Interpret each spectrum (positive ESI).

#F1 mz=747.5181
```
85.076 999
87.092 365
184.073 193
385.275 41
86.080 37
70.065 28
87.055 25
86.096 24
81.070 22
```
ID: Tentative composition C40H76O10P+. The call may need more than this one scan. Some main peaks are unassigned, so the spectrum may be mixed. RT = 7.7 min

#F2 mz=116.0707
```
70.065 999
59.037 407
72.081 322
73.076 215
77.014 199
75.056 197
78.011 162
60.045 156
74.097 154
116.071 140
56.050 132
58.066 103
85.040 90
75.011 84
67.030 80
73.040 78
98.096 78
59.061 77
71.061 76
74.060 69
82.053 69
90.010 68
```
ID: [M+H]+ of C5H9NO2, probably Proline, O=C(O)C1CCCN1. Likely class: Carboxylic acids and derivatives. RT = 7.6 min.
Annotated peaks: 56.050 = C3H6N+ (loss of C2H4O2); 58.066 = C3H8N+ (loss of C2H2O2); 60.045 = C2H6NO+ (loss of C3H4O); 70.065 = C4H8N+ pyrrolinium (proline/pyrrolidine immonium); 72.081 = C4H10N+ (loss of CO2); 74.060 = C3H8NO+ (loss of C2H2O); 116.071 = C5H10NO2+ (precursor)
Candidates for C5H9NO2 [M+H]+, with the chance of each: Proline, O=C(O)C1CCCN1 0.71; 2-(prop-1-enylamino)acetic acid, CC=CNCC(=O)O 0.05; not listed 0.24

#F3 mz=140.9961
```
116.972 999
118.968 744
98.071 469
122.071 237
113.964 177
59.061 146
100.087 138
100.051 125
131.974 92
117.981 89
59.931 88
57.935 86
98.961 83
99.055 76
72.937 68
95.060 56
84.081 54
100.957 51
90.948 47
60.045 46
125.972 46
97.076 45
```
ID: No formula scored well. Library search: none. RT = 7.7 min

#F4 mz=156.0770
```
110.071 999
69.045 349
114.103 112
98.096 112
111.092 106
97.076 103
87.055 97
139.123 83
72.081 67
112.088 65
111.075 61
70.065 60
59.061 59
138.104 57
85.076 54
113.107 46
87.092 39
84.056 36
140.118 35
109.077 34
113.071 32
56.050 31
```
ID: [M+H]+ of C6H9N3O2; best candidate, uncertain: histidine, NC(Cc1c[nH]cn1)C(=O)O. RT = 7.7 min.
Annotated peaks: 59.061 = C2H7N2+ (loss of C4H3NO2); 69.045 = C3H5N2+ (loss of C3H5NO2); 70.065 = C4H8N+ (loss of C2H2N2O2); 72.081 = C4H10N+ (loss of C2N2O2); 85.076 = C4H9N2+ (loss of C2HNO2); 87.055 = C3H7N2O+ (loss of C3H3NO); 97.076 = C5H9N2+ (loss of CHNO2); 110.071 = C5H8N3+ (loss of CH2O2)
Candidates for C6H9N3O2 [M+H]+, with the chance of each: histidine, NC(Cc1c[nH]cn1)C(=O)O 0.63; not listed 0.37

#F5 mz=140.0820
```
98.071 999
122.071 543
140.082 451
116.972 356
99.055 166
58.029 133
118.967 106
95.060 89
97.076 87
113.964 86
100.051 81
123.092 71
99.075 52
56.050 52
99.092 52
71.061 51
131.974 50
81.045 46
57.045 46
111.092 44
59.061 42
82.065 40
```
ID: C6H10N3O+; most likely C6H9N3O as [M+H]+. No structure assigned. RT = 7.6 min.
Annotated peaks: 56.050 = C3H6N+ (loss of C3H4N2O); 57.045 = C2H5N2+ (loss of C4H5NO); 58.029 = C2H4NO+ (loss of C4H6N2); 59.061 = C2H7N2+ (loss of C4H3NO); 71.061 = C3H7N2+ (loss of C3H3NO); 81.045 = C4H5N2+ (loss of C2H5NO); 82.065 = C5H8N+ (loss of CH2N2O); 95.060 = C5H7N2+ (loss of CH3NO); 97.076 = C5H9N2+ (loss of HNCO); 98.071 = C4H8N3+ (loss of C2H2O); 99.055 = C4H7N2O+ (loss of C2H3N); 100.051 = C3H6N3O+ (loss of C3H4); 122.071 = C6H8N3+ (loss of H2O); 140.082 = C6H10N3O+ (precursor)

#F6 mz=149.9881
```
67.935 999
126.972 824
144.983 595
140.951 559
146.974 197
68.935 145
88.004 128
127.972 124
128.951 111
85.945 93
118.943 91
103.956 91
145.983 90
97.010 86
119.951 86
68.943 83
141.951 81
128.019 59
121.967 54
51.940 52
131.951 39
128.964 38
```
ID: Likely inorganic or metal-containing ion. RT = 7.8 min

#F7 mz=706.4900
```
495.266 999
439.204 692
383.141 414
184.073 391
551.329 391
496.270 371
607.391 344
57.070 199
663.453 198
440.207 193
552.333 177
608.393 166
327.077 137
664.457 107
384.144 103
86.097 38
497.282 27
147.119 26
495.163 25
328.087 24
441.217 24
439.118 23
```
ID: Low-mass fragments fit 57.070 C4H9+. Ranked ion formulas (unconfirmed): C37H74NO7P2+, score 0.08. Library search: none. RT = 7.7 min

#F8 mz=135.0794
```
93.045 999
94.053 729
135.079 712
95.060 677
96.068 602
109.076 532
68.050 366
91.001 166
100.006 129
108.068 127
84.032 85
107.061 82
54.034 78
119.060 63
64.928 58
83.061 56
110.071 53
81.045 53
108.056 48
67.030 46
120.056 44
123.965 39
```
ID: Mass differences fit HCN to 108.068. Low-mass fragments fit 119.060 C7H7N2+, 107.061 C6H7N2+, 95.060 C5H7N2+, 93.045 C5H5N2+, 81.045 C4H5N2+, 68.050 C4H6N+. No formula scored well. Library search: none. RT = 7.7 min

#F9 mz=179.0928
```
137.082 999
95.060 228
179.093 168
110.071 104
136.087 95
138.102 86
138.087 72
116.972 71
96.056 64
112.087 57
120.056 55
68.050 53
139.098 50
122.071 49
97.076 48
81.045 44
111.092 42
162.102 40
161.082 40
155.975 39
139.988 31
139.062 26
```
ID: C8H11N4O+; most likely C8H10N4O as [M+H]+. No structure assigned. RT = 7.6 min.
Annotated peaks: 68.050 = C4H6N+; 81.045 = C4H5N2+ (loss of C4H6N2O); 95.060 = C5H7N2+ (loss of C3H4N2O); 96.056 = C4H6N3+ (loss of C4H5NO); 97.076 = C5H9N2+ (loss of C3H2N2O); 110.071 = C5H8N3+ (loss of C3H3NO); 111.092 = C6H11N2+ (loss of C2N2O); 112.087 = C5H10N3+ (loss of C3HNO); 120.056 = C6H6N3+ (loss of C2H5NO); 122.071 = C6H8N3+ (loss of C2H3NO); 136.087 = C7H10N3+ (loss of HNCO); 137.082 = C6H9N4+ (loss of C2H2O); 179.093 = C8H11N4O+ (precursor)

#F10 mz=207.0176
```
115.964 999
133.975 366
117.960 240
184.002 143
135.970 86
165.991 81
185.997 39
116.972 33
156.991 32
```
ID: Likely inorganic or metal-containing ion. RT = 7.8 min

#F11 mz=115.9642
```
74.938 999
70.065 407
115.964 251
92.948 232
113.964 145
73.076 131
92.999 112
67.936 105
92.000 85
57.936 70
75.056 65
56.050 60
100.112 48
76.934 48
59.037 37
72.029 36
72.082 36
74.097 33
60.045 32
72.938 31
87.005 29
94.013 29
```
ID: Reads as nickel adduct ion (NiC2H4NO+). RT = 7.8 min

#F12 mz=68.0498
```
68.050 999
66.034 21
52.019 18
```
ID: C4H6N+; most likely C4H5N as [M+H]+. No structure assigned. RT = 7.6 min

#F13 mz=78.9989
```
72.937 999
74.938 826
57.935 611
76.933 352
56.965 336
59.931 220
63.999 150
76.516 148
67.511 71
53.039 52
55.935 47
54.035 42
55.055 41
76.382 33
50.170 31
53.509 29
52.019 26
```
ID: Likely inorganic or metal-containing ion. RT = 7.8 min

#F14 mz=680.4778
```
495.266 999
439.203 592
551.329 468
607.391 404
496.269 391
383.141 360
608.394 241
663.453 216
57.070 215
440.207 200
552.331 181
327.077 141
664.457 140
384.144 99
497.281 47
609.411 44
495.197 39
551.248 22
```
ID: [M+NH4]+ of C42H63O4P, probably Tris(2,4-di-tert-butylphenyl)phosphate, CC(C)(C)c1ccc(OP(=O)(Oc2ccc(C(C)(C)C)cc2C(C)(C)C)Oc2ccc(C(C)(C)C)cc2C(C)(C)C)c(C(C)(C)C)c1. Likely class: Organic phosphoric acids and derivatives. RT = 7.7 min.
Annotated peaks: 57.070 = C4H9+ from *C(C)(C)C; 327.077 = C18H16O4P+; 383.141 = C22H24O4P+; 439.203 = C26H32O4P+; 495.266 = C30H40O4P+; 497.281 = C30H42O4P+; 551.329 = C34H48O4P+; 607.391 = C38H56O4P+ (loss of C4H11N); 663.453 = C42H64O4P+ (loss of NH3)
Candidates for C42H63O4P [M+NH4]+, with the chance of each: Tris(2,4-di-tert-butylphenyl)phosphate, CC(C)(C)c1ccc(OP(=O)(Oc2ccc(C(C)(C)C)cc2C(C)(C)C)Oc2ccc(C(C)(C)C)cc2C(C)(C)C)c(C(C)(C)C)c1 0.86; not listed 0.14

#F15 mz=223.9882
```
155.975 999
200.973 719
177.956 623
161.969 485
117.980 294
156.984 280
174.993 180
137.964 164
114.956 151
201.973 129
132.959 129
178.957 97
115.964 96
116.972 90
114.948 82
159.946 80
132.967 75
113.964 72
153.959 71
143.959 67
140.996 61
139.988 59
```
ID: Likely inorganic or metal-containing ion. RT = 7.8 min

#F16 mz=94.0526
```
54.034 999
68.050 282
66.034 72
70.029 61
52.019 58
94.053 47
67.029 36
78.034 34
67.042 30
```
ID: Low-mass fragments fit 66.034 C4H4N+, 54.034 C3H4N+, 52.019 C3H2N+. No formula scored well. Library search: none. RT = 7.6 min

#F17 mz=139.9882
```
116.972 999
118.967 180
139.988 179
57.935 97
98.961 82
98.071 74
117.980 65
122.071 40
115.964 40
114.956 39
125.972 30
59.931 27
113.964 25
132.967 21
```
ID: Likely inorganic or metal-containing ion. RT = 7.7 min

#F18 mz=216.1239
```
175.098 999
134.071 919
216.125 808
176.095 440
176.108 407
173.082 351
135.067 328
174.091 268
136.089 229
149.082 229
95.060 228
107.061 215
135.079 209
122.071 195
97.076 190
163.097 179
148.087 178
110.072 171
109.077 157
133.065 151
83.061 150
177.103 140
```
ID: Tentative composition C11H14N5+. The call may need more than this one scan. RT = 7.7 min.
Annotated peaks: 83.061 = C4H7N2+; 95.060 = C5H7N2+; 97.076 = C5H9N2+; 107.061 = C6H7N2+; 110.072 = C5H8N3+; 122.071 = C6H8N3+ (loss of C5H6N2); 134.071 = C7H8N3+ (loss of C4H6N2); 135.067 = C6H7N4+ (loss of C5H7N); 135.079 = C7H9N3+•; 148.087 = C8H10N3+ (loss of C3H4N2); 149.082 = C7H9N4+ (loss of C4H5N); 163.097 = C8H11N4+ (loss of C3H3N); 173.082 = C9H9N4+ (loss of C2H5N); 174.091 = C9H10N4+•; 175.098 = C9H11N4+ (loss of C2H3N); 216.125 = C11H14N5+ (precursor)

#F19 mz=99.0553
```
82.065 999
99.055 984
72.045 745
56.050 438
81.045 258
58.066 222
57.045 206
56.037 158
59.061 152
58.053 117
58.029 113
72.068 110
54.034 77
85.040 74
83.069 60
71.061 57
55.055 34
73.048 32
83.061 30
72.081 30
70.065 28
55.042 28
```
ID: C4H7N2O+; most likely C4H6N2O as [M+H]+. No structure assigned. RT = 7.6 min.
Annotated peaks: 54.034 = C3H4N+ (loss of CH3NO); 56.050 = C3H6N+ (loss of HNCO); 57.045 = C2H5N2+ (loss of C2H2O); 58.029 = C2H4NO+ (loss of C2H3N); 71.061 = C3H7N2+ (loss of CO); 72.045 = C3H6NO+ (loss of HCN); 81.045 = C4H5N2+ (loss of H2O); 85.040 = C3H5N2O+ (loss of CH2); 99.055 = C4H7N2O+ (precursor)

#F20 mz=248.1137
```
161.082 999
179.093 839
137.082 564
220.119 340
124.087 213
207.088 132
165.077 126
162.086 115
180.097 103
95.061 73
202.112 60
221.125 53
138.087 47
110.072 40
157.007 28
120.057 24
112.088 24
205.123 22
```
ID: Tentative composition C11H14N5O2+. RT = 7.5 min.
Annotated peaks: 95.061 = C5H7N2+; 110.072 = C5H8N3+; 124.087 = C6H10N3+; 137.082 = C6H9N4+; 161.082 = C8H9N4+ (loss of C3H5NO2); 165.077 = C7H9N4O+ (loss of C4H5NO); 179.093 = C8H11N4O+ (loss of C3H3NO); 207.088 = C9H11N4O2+ (loss of C2H3N); 220.119 = C10H14N5O+ (loss of CO)

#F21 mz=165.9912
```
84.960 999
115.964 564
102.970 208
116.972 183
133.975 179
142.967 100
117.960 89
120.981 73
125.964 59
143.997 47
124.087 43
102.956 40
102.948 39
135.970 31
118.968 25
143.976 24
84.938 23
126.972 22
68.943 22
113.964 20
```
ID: Likely inorganic or metal-containing ion. RT = 7.8 min

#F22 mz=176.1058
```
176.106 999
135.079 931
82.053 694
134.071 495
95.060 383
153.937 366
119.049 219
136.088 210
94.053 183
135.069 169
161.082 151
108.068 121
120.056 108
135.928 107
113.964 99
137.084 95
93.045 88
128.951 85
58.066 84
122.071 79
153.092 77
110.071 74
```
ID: Tentative composition C11H14NO+. The call may need more than this one scan. RT = 7.8 min

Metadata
Organism: Mus musculus
Mass spectrometer: Q-Exactive
Preparation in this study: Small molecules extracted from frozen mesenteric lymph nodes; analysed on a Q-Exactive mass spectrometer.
Treatment: IHH exposure in chamber
Genotype: LDLR knockout
Time: 4 weeks
Latitude and longitude as deposited: 32.84 N, 117.26 W
Material: mesenteric lymph node
Medium: high-fat diet
Project: Mouse Mesenteric Lymph Node Metabolites
Tags: Mouse, Lymph Node
